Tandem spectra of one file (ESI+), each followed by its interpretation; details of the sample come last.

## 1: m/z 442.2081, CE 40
++++ above 50% of base peak: 58.0654 [C3H8N+] | ++ 5-20%: 188.1188 321.1023 214.0980 | + below 5%: 218.0752 355.0903 178.0585 177.0550 289.1306 280.0580
ID: Ion formula probably C21H32NO9+. This scan alone may not settle the call.

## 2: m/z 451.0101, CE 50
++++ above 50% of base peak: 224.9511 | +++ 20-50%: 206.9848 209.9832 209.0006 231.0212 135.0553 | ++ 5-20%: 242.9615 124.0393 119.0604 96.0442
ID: Reads as iron adduct ion (FeC13H19N2O10S+).

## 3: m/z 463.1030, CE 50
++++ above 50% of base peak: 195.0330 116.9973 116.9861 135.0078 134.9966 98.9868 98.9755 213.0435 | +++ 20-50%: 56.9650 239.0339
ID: No annotation.

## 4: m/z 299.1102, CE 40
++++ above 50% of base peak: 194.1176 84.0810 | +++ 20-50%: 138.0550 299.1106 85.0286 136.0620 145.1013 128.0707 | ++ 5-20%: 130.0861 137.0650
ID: Fragments with one fitting formula: 145.1013 C11H13+, 138.0550 C7H8NO2+, 136.0620 C5H6N5+, 130.0861 C6H12NO2+, 128.0707 C6H10NO2+, 85.0286 C4H5O2+, 84.0810 C5H10N+. Possible markers: 136.0620 (protonated adenine), 84.0810 (lysine or pipecolate immonium).

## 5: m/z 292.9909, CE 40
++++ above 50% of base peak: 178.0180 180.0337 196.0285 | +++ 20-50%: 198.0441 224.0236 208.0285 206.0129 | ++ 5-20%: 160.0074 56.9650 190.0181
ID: Reads as calcium adduct ion (CaC10H9N2O4S+).

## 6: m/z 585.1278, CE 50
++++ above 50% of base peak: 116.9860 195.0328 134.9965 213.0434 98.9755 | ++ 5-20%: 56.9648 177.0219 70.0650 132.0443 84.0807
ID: Fragments with one fitting formula: 132.0443 C8H6NO+, 84.0807 C5H10N+, 70.0650 C4H8N+.

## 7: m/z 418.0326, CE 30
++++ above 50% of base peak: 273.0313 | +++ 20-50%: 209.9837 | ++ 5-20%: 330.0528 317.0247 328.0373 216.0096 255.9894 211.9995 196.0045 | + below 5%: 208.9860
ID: Ranked ion formulas (unconfirmed): C15H11F3N3O6S+ (98% of fragment height).

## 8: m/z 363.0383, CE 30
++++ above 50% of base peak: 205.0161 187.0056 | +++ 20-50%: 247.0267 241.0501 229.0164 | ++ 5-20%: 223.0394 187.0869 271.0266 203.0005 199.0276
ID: Mass differences fit C6H8O6 to 187.0056. Ranked ion formulas (unconfirmed): C16H12ClN2O6+ (90% of fragment height). If right, neutral C16H11ClN2O6, [M+H]+. Under C16H12ClN2O6+: peaks explained: 271.0266 C14H8ClN2O2+, 247.0267 C12H8ClN2O2+, 241.0501 C14H9O4+, 229.0164 C12H6ClN2O+, 205.0161 C10H6ClN2O+, 199.0276 C8H8ClN2O2+.

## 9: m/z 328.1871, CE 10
++++ above 50% of base peak: 328.1871 [precursor] | +++ 20-50%: 196.1447 [C10H18N3O+] | + below 5%: 264.0069 221.0011 282.0177
ID: [M+H]+ of C15H25N3O5; a weak lead is CCCCCCNc1ccn(C2OC(CO)C(O)C2O)c(=O)n1 or something close to it. Likely class: Pyrimidine nucleosides.
Ranked candidates for C15H25N3O5 [M+H]+: CCCCCCc1cn(C2OC(CO)C(O)C2O)c(=O)nc1N: 0.16; CCCCCCNc1ccn(C2OC(CO)C(O)C2O)c(=O)n1: 0.07; not listed: 0.77

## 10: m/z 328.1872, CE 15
++++ above 50% of base peak: 196.1447 [C10H18N3O+] 328.1872 [precursor] | + below 5%: 264.0069
ID: [M+H]+ of C15H25N3O5; a weak lead is CCCCCCNc1ccn(C2OC(CO)C(O)C2O)c(=O)n1 or something close to it. Likely class: Pyrimidine nucleosides.
Ranked candidates for C15H25N3O5 [M+H]+: CCCCCCc1cn(C2OC(CO)C(O)C2O)c(=O)nc1N: 0.16; CCCCCCNc1ccn(C2OC(CO)C(O)C2O)c(=O)n1: 0.07; not listed: 0.77

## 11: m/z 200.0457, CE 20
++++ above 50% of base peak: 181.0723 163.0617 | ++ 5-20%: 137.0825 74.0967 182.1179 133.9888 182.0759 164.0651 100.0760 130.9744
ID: Fragments with one fitting formula: 137.0825 C6H9N4+, 100.0760 C5H10NO+.

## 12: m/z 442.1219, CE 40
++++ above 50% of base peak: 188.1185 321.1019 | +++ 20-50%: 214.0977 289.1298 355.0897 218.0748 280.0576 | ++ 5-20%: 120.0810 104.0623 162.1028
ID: Ranked ion formulas (unconfirmed): C17H24N5O5S2+ (100% of fragment height). If right, neutral C17H23N5O5S2, [M+H]+. Under C17H24N5O5S2+: fragments: 355.0897 C14H19N4O3S2+, 321.1019 C14H17N4O3S+, 289.1298 C14H17N4O3+, 280.0576 C12H14N3OS2+, 218.0748 C11H12N3S+, 188.1185 C11H14N3+, 162.1028 C9H12N3+, 120.0810 C8H10N+.

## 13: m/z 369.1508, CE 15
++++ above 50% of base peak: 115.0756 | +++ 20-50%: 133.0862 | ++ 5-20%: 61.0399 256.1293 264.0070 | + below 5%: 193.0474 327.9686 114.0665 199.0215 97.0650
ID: Fragments with one fitting formula: 133.0862 C6H13O3+, 115.0756 C6H11O2+. Possible markers: 133.0862 (polyethylene glycol unit).

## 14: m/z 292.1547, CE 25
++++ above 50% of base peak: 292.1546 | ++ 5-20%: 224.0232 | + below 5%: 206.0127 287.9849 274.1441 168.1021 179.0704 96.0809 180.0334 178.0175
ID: Ion formula probably C16H22NO4+. This scan alone may not settle the call.

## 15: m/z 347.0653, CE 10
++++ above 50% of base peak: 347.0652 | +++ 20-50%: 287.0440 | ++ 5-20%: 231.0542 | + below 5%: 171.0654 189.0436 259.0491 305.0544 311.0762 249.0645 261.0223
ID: Mass differences fit C2H2O to 305.0544, C2H4O2 to 287.0440. Fragments with one fitting formula: 171.0654 C8H11O4+.

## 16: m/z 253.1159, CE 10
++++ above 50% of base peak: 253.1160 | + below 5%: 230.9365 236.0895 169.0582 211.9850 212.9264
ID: Ion formula probably C10H18N2NaO4+.

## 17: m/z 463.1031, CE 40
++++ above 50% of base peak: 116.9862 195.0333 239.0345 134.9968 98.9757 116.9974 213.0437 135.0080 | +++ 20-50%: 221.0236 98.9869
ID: Unknown.

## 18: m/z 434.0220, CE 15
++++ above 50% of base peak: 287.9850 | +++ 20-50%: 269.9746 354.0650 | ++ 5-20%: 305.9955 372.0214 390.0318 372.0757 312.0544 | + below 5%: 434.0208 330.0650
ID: Mass differences fit SO3 to 354.0650. Ranked ion formulas (unconfirmed): C15H16NO10S2+ (85% of fragment height).

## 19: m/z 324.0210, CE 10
++++ above 50% of base peak: 324.0209 [precursor] | +++ 20-50%: 306.9944 [C10H11O7S2+ (NH3 lost)] | ++ 5-20%: 244.0640 [C10H14NO4S+ (SO3 lost)] | + below 5%: 116.0708 [C5H10NO2+] 278.0154 [C9H12NO5S2+ (CH2O2 lost)] 227.0374 [C10H11O4S+ (H3NO3S lost)] 234.9732 [C7H7O5S2+ (C3H7NO2 lost)] 155.0163 [C7H7O2S+] 220.9898 114.0663
ID: C10H14NO7S2+; most likely C10H13NO7S2 as [M+H]+. No structure assigned. This scan alone may not settle the call.

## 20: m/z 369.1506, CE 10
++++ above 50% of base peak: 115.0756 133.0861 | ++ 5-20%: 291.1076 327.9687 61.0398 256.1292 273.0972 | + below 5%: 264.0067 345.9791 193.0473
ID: Ranked ion formulas (unconfirmed): C13H25N2O10+ (65% of fragment height). If right, neutral C13H24N2O10, [M+H]+. Under C13H25N2O10+: assigned ions: 291.1076 C12H19O8+, 273.0972 C12H17O7+, 133.0861 C6H13O3+, 115.0756 C6H11O2+.

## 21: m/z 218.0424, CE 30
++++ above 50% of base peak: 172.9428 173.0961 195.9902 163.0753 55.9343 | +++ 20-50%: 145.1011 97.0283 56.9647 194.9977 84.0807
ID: Ion formula C9H9NNaO4+; adduct and structure open. Another ion of the same compound would help confirm this.

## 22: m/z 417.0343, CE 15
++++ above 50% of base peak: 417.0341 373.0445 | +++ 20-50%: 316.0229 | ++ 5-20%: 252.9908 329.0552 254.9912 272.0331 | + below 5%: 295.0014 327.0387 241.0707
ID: Mass differences fit CO2 to 373.0445. Ranked ion formulas (unconfirmed): C15H18N2O6PS2+ (91% of fragment height).

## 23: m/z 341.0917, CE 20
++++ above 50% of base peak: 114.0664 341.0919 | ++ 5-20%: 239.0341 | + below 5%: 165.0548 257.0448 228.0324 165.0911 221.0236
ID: Fragments with one fitting formula: 114.0664 C4H8N3O+. Ranked ion formulas (unconfirmed): C13H17N4O5S+ (70% of fragment height). If right, neutral C13H16N4O5S, [M+H]+.

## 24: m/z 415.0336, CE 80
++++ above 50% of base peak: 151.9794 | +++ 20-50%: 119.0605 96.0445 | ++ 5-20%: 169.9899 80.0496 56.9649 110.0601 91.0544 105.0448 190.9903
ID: Fragments with one fitting formula: 119.0605 C7H7N2+, 110.0601 C6H8NO+, 105.0448 C6H5N2+, 96.0445 C5H6NO+, 91.0544 C7H7+, 80.0496 C5H6N+.

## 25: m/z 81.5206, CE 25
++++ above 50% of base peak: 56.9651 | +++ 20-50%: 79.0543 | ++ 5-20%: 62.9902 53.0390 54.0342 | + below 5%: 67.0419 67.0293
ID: No annotation.

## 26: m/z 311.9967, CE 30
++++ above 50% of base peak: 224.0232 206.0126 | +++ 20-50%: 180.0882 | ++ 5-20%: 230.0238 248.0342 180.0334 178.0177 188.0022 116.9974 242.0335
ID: Reads as calcium adduct ion (CaC14H9N2O2Cl+).

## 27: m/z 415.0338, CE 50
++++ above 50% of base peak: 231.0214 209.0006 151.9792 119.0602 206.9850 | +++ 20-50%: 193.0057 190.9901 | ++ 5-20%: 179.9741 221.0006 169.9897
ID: Fragments with one fitting formula: 119.0602 C7H7N2+.

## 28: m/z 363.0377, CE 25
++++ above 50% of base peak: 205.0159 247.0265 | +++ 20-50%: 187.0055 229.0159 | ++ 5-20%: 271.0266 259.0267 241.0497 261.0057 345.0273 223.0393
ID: Mass differences fit H2O to 345.0273, C6H8O6 to 187.0055. Ranked ion formulas (unconfirmed): C15H12N2O7P+ (94% of fragment height); C16H12ClN2O6+ (91% of fragment height).

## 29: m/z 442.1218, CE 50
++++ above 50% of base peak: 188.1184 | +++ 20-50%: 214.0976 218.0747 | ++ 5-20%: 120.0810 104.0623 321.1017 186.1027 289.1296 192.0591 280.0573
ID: Fragments with one fitting formula: 120.0810 C8H10N+. Possible markers: 120.0810 (phenylalanine immonium).

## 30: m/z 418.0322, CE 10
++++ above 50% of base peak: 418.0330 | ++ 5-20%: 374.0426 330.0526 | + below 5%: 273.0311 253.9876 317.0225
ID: Mass differences fit CO2 to 374.0426. Ranked ion formulas (unconfirmed): C15H11F3N3O6S+ (100% of fragment height).

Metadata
Organism listed for the study: Homo sapiens
Title: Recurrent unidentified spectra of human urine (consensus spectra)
